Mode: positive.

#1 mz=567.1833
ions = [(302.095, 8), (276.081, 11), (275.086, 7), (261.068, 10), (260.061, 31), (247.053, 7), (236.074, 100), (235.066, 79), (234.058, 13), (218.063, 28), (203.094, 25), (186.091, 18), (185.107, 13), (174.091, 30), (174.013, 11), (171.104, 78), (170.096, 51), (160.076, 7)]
Candidate ion formulas, none certain: C25H31N2O13+ (100% of fragment height). Retention 32.0 min.

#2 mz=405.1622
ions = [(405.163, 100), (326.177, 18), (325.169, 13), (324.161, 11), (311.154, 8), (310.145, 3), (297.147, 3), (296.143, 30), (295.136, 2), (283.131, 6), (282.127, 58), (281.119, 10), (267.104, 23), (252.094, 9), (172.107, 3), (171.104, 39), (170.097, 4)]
Ion formula probably C24H25N2O2S+. Retention 32.0 min.
Candidates for C24H24N2O2S [M+H]+, with the chance of each: CN(C)c1cccc2c(S(=O)(=O)c3cccc4c(N(C)C)cccc34)cccc12 (31%); not listed (69%)
Peaks: 170.097: C12H12N+; 282.127: C21H16N+; 296.143: C22H18N+; 311.154: C22H19N2+; 325.169: C23H21N2+; 405.163: precursor

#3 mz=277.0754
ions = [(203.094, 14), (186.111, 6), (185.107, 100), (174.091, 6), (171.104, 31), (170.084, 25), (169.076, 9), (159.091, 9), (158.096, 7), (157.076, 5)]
Probably not a sample metabolite as such: calcium adduct ion, CaC14H13N4+. Retention 32.0 min.

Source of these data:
Source given for the study: environmental samples
Study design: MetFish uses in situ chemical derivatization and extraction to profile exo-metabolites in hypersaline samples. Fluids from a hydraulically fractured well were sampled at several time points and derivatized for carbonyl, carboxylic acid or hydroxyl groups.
Sample: method: carbonyl derivatization
Project: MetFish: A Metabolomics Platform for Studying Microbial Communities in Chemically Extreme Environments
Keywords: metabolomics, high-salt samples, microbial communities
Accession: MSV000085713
